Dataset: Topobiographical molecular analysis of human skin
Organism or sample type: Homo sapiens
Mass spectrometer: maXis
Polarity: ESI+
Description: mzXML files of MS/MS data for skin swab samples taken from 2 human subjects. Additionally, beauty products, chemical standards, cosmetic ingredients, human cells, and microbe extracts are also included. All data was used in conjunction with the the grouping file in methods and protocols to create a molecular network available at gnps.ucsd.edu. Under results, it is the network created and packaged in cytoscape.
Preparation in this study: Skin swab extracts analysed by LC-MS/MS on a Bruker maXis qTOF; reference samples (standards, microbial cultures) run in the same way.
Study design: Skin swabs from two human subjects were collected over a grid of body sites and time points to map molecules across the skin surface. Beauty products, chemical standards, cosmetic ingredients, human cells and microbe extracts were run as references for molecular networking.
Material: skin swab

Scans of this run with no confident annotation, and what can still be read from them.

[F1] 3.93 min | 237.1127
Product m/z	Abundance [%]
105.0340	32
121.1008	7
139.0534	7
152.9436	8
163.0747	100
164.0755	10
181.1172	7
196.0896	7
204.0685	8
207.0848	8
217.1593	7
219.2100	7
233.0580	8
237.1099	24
Tentative composition C13H17O4+. Estimated probability 0.76.
Peak formulas, by exact mass: m/z 105.0340 C7H5O+ | m/z 121.1008 C9H13+ | m/z 139.0534 C11H7+ loss of C2H10O4 | m/z 163.0747 C10H11O2+ loss of C3H6O2 | m/z 237.1099 C13H17O4+ precursor

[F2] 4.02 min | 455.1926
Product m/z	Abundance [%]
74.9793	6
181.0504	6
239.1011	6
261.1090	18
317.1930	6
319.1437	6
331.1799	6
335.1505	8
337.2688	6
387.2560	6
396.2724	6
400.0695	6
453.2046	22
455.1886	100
Tentative composition C20H32NaO10+. This ion alone may not settle the call. Estimated probability 0.71.
Peak formulas, by exact mass: m/z 181.0504 C9H9O4+ | m/z 261.1090 C13H18NaO4+ | m/z 335.1505 C18H23O6+ | m/z 455.1886 C20H32NaO10+ precursor

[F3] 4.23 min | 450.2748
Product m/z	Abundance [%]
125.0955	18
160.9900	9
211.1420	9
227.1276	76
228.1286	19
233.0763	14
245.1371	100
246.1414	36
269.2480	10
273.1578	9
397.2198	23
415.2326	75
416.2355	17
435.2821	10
Tentative composition C21H40NO9+.
Peak formulas, by exact mass: m/z 125.0955 C8H13O+ | m/z 160.9900 CH5O9+ | m/z 227.1276 C12H19O4+ | m/z 245.1371 C12H21O5+ | m/z 269.2480 C17H33O2+ | m/z 397.2198 C21H33O7+ loss of 2 H2O + NH3 | m/z 415.2326 C21H35O8+ loss of H2O + NH3

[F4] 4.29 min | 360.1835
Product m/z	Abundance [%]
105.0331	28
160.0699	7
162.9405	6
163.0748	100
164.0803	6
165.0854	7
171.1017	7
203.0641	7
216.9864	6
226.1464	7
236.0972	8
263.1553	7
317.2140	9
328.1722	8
Tentative composition C20H26NO5+. Estimated probability 0.54.
Peak formulas, by exact mass: m/z 105.0331 C7H5O+ | m/z 163.0748 C10H11O2+ | m/z 171.1017 C9H15O3+

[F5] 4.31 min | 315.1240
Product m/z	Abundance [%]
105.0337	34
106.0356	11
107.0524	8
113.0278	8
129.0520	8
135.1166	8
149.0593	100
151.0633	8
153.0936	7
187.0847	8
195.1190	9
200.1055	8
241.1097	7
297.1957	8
Likely Diethylene glycol dibenzoate, O=C(OCCOCCOC(=O)c1ccccc1)c1ccccc1 or a close isomer (C18H18O5, [M+H]+). Estimated probability 0.74.
Structure candidates for C18H18O5 [M+H]+, most likely first: Diethylene glycol dibenzoate, O=C(OCCOCCOC(=O)c1ccccc1)c1ccccc1 43% | other 57%
Peak formulas, by exact mass: m/z 105.0337 C7H5O+ | m/z 129.0520 C6H9O3+ | m/z 135.1166 C10H15+ | m/z 149.0593 C9H9O2+

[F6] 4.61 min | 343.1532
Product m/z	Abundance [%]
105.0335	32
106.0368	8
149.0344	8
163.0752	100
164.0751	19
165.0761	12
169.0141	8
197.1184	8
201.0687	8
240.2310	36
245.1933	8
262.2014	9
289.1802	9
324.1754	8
[M+H]+ of C20H22O5; best candidate, uncertain: Di(propylene glycol) dibenzoate, CC(COCC(C)OC(=O)c1ccccc1)OC(=O)c1ccccc1. Estimated probability 0.54.
Structure candidates for C20H22O5 [M+H]+, most likely first: Di(propylene glycol) dibenzoate, CC(COCC(C)OC(=O)c1ccccc1)OC(=O)c1ccccc1 54% | 2-(2-benzoyloxypropoxy)propyl benzoate, CC(COC(=O)c1ccccc1)OCC(C)OC(=O)c1ccccc1 6% | 3-(3-benzoyloxypropoxy)propyl benzoate, O=C(OCCCOCCCOC(=O)c1ccccc1)c1ccccc1 5% | other 35%
Peak formulas, by exact mass: m/z 105.0335 C7H5O+ | m/z 163.0752 C10H11O2+ | m/z 165.0761 C6H13O5+ | m/z 169.0141 C7H5O5+ | m/z 197.1184 C11H17O3+

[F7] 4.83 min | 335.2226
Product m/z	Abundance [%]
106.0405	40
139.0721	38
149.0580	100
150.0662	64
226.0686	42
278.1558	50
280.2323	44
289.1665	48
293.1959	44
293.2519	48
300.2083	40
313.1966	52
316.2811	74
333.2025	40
Tentative composition C20H31O4+. This scan alone may not settle the call.

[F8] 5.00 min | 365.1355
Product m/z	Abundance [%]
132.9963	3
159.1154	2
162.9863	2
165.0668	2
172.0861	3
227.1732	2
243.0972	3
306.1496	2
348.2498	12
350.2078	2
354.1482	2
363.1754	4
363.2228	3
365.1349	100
Ion formula C20H22NaO5+; adduct and structure open. This ion alone may not settle the call.

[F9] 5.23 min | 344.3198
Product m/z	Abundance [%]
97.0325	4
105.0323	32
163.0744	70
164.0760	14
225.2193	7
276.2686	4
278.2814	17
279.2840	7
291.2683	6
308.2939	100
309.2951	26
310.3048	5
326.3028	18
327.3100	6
C20H42NO3+; most likely C20H41NO3 as [M+H]+. No structure assigned.

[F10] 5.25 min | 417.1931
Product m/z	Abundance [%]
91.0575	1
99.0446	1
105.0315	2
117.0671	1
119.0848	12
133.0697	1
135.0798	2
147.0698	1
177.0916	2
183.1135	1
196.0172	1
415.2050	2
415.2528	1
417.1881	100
Tentative composition C23H29O7+. Estimated probability 0.54.
Peak formulas, by exact mass: m/z 99.0446 C5H7O2+ | m/z 105.0315 C7H5O+ | m/z 119.0848 C9H11+ | m/z 135.0798 C9H11O+ | m/z 177.0916 C11H13O2+ | m/z 417.1881 C23H29O7+ precursor

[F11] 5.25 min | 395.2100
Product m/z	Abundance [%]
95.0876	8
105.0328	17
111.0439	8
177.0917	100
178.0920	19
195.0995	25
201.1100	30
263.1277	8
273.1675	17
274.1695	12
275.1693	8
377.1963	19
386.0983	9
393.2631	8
Tentative composition C21H31O7+. This ion alone may not settle the call. Estimated probability 0.60.
Peak formulas, by exact mass: m/z 105.0328 C7H5O+ | m/z 111.0439 C6H7O2+ | m/z 177.0917 C11H13O2+ | m/z 195.0995 C11H15O3+ | m/z 201.1100 C10H17O4+ | m/z 263.1277 C15H19O4+ | m/z 273.1675 C14H25O5+ | m/z 377.1963 C21H29O6+ loss of H2O

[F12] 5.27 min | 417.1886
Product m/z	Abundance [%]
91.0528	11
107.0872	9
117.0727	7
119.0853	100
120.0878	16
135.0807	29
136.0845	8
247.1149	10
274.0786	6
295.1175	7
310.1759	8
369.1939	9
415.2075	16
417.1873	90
Tentative composition C23H29O7+. Estimated probability 0.58.
Peak formulas, by exact mass: m/z 91.0528 C7H7+ | m/z 119.0853 C9H11+ | m/z 135.0807 C9H11O+ | m/z 247.1149 C11H19O6+ | m/z 295.1175 C15H19O6+ | m/z 417.1873 C23H29O7+ precursor

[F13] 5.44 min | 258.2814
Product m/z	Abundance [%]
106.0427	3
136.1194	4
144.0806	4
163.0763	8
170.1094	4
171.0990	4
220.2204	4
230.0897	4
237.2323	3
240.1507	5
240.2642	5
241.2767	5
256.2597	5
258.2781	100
Tentative composition C16H36NO+. This scan alone may not settle the call.

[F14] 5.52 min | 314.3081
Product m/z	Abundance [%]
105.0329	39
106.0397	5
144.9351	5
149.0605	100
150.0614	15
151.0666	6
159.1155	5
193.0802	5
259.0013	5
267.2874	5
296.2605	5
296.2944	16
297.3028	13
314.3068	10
Tentative composition C19H40NO2+. This scan alone may not settle the call.

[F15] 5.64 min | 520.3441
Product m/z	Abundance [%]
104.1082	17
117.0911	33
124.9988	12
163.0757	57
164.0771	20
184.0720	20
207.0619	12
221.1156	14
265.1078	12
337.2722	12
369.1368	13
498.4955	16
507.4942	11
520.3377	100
Tentatively the lipid LPC 18:2 (C26H50NO7P, [M+H]+). This scan alone may not settle the call. Estimated probability 0.51.
Peak formulas, by exact mass: m/z 104.1082 C5H14NO+ | m/z 117.0911 C6H13O2+ | m/z 124.9988 C2H6O4P+ | m/z 163.0757 C10H11O2+ | m/z 184.0720 C5H15NO4P+ | m/z 207.0619 C11H11O4+ | m/z 221.1156 C13H17O3+ | m/z 337.2722 C21H37O3+

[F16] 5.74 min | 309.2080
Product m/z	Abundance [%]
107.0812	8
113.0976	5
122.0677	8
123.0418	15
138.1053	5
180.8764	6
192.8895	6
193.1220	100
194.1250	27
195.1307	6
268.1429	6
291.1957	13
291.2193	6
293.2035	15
Tentatively the lipid FA 18:4;O2 (C18H28O4, [M+H]+). This scan alone may not settle the call. Estimated probability 0.66.
Peak formulas, by exact mass: m/z 123.0418 C7H7O2+ | m/z 193.1220 C12H17O2+ | m/z 291.1957 C18H27O3+ loss of H2O

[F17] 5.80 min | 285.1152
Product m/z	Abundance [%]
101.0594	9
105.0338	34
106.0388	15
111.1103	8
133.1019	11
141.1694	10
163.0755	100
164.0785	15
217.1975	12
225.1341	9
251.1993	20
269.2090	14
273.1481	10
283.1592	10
Tentative composition C17H17O4+. Estimated probability 0.67.
Structure candidates for C17H16O4 [M+H]+, most likely first: CC(COC(=O)c1ccccc1)OC(=O)c1ccccc1 39% | 3-benzoyloxypropyl benzoate, O=C(OCCCOC(=O)c1ccccc1)c1ccccc1 7% | other 54%
Peak formulas, by exact mass: m/z 101.0594 C5H9O2+ | m/z 105.0338 C7H5O+ | m/z 133.1019 C10H13+ | m/z 163.0755 C10H11O2+

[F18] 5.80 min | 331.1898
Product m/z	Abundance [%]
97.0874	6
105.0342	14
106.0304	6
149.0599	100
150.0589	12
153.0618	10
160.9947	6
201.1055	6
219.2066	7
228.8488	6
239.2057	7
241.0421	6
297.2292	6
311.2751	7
Tentative composition C18H28NaO4+. This scan alone may not settle the call. Estimated probability 0.73.
Structure candidates for C18H28O4 [M+Na]+, most likely first: 2-(2-heptoxyethoxy)ethyl benzoate, CCCCCCCOCCOCCOC(=O)c1ccccc1 24% | other 76%
Peak formulas, by exact mass: m/z 105.0342 C7H5O+ | m/z 149.0599 C9H9O2+

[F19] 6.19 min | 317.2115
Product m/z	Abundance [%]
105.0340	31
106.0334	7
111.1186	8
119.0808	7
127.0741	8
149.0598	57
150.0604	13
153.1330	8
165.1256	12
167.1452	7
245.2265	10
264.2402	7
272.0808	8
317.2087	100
Tentative composition C20H29O3+. Estimated probability 0.59.
Peak formulas, by exact mass: m/z 105.0340 C7H5O+ | m/z 127.0741 C7H11O2+ | m/z 149.0598 C9H9O2+ | m/z 165.1256 C11H17O+ | m/z 245.2265 C18H29+ loss of C2O3 | m/z 317.2087 C20H29O3+ precursor

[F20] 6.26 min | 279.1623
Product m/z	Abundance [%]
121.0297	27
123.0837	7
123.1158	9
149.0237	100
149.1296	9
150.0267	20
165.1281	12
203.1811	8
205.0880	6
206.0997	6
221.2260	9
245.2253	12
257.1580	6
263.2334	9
Tentative composition C16H23O4+. Likely class: Benzene and substituted derivatives. Estimated probability 0.66.
Peak formulas, by exact mass: m/z 123.1158 C9H15+ | m/z 149.0237 C8H5O3+ | m/z 165.1281 C11H17O+

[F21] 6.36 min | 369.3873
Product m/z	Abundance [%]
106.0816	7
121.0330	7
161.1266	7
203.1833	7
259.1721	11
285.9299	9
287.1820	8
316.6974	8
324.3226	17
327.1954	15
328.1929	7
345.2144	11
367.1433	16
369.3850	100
Tentative composition C23H49N2O+. This scan alone may not settle the call.

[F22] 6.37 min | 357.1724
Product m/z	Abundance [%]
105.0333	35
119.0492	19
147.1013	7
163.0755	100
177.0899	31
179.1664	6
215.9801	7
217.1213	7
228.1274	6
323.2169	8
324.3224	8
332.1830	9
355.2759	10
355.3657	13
Tentative composition C21H25O5+. Estimated probability 0.58.
Peak formulas, by exact mass: m/z 105.0333 C7H5O+ | m/z 119.0492 C8H7O+ | m/z 147.1013 C7H15O3+ | m/z 163.0755 C10H11O2+ | m/z 177.0899 C11H13O2+ | m/z 217.1213 C14H17O2+

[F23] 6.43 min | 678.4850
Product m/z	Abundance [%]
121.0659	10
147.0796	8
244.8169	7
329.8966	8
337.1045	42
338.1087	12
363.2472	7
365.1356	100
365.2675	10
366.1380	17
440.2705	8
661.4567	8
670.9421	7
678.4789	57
Tentative composition C35H68NO11+. This scan alone may not settle the call.

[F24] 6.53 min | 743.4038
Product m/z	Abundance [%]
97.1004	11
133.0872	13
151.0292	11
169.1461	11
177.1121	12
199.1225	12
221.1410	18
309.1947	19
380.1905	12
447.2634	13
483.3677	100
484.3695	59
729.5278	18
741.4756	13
Tentatively the lipid PI 25:1;O2 (C34H63O15P, [M+H]+). This scan alone may not settle the call. Estimated probability 0.61.
Peak formulas, by exact mass: m/z 97.1004 C7H13+ | m/z 177.1121 C8H17O4+

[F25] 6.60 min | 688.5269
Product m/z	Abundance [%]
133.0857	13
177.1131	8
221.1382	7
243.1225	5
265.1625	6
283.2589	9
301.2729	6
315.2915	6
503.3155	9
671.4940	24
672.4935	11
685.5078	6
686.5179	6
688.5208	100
Ion formula C34H74NO12+; adduct and structure open. This scan alone may not settle the call. Estimated probability 0.90.
Peak formulas, by exact mass: m/z 133.0857 C6H13O3+ | m/z 221.1382 C10H21O5+ | m/z 243.1225 C12H19O5+ | m/z 265.1625 C12H25O6+ | m/z 283.2589 C18H35O2+ | m/z 301.2729 C18H37O3+ | m/z 671.4940 C34H71O12+ loss of NH3 | m/z 672.4935 C33H70NO12+ loss of CH4

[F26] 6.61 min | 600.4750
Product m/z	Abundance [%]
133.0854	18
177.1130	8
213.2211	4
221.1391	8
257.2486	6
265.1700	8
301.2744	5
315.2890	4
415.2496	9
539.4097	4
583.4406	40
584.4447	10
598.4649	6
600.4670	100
Likely Polidocanol, CCCCCCCCCCCCOCCOCCOCCOCCOCCOCCOCCOCCOCCO or a close isomer (C30H62O10, [M+NH4]+). Estimated probability 0.71.
Structure candidates for C30H62O10 [M+NH4]+, most likely first: Polidocanol, CCCCCCCCCCCCOCCOCCOCCOCCOCCOCCOCCOCCOCCO 71% | other 29%
Peak formulas, by exact mass: m/z 133.0854 C6H13O3+ | m/z 213.2211 C14H29O+ | m/z 221.1391 C10H21O5+ | m/z 257.2486 C16H33O2+ | m/z 315.2890 C19H39O3+ | m/z 415.2496 C18H39O10+ | m/z 539.4097 C28H59O9+ loss of C2H7NO | m/z 583.4406 C30H63O10+ loss of NH3

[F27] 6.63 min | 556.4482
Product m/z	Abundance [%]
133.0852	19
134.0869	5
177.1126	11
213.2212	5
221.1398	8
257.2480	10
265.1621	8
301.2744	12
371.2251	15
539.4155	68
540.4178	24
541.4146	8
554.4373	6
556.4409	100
[M+NH4]+ of C28H58O9; a weak lead is Octaethylene glycol monododecyl ether, CCCCCCCCCCCCOCCOCCOCCOCCOCCOCCOCCOCCO or something close to it. Estimated probability 0.60.
Structure candidates for C28H58O9 [M+NH4]+, most likely first: Octaethylene glycol monododecyl ether, CCCCCCCCCCCCOCCOCCOCCOCCOCCOCCOCCOCCO 60% | other 40%
Peak formulas, by exact mass: m/z 133.0852 C6H13O3+ | m/z 177.1126 C8H17O4+ | m/z 213.2212 C14H29O+ | m/z 257.2480 C16H33O2+ | m/z 265.1621 C12H25O6+ | m/z 371.2251 C16H35O9+ | m/z 539.4155 C28H59O9+ loss of NH3

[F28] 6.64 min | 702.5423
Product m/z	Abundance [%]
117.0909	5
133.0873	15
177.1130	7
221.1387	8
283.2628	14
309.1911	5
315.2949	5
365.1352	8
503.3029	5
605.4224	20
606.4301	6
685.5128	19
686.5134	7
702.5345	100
Tentative composition C35H76NO12+. This scan alone may not settle the call. Estimated probability 0.56.
Peak formulas, by exact mass: m/z 117.0909 C6H13O2+ | m/z 221.1387 C10H21O5+ | m/z 283.2628 C18H35O2+ | m/z 309.1911 C14H29O7+ | m/z 503.3029 C22H47O12+ | m/z 685.5128 C35H73O12+ loss of NH3 | m/z 702.5345 C35H76NO12+ precursor

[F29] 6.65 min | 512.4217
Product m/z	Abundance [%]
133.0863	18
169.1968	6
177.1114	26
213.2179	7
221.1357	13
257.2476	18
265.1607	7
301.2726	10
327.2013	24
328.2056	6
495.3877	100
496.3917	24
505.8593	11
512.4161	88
[M+NH4]+ of C26H54O8; a weak lead is Dodecylheptaglycol, CCCCCCCCCCCCOCCOCCOCCOCCOCCOCCOCCO or something close to it. Estimated probability 0.53.
Structure candidates for C26H54O8 [M+NH4]+, most likely first: Dodecylheptaglycol, CCCCCCCCCCCCOCCOCCOCCOCCOCCOCCOCCO 53% | other 47%
Peak formulas, by exact mass: m/z 133.0863 C6H13O3+ | m/z 177.1114 C8H17O4+ | m/z 213.2179 C14H29O+ | m/z 221.1357 C10H21O5+ | m/z 257.2476 C16H33O2+ | m/z 265.1607 C12H25O6+ | m/z 327.2013 C14H31O8+ | m/z 495.3877 C26H55O8+ loss of NH3 | m/z 512.4161 C26H58NO8+ precursor
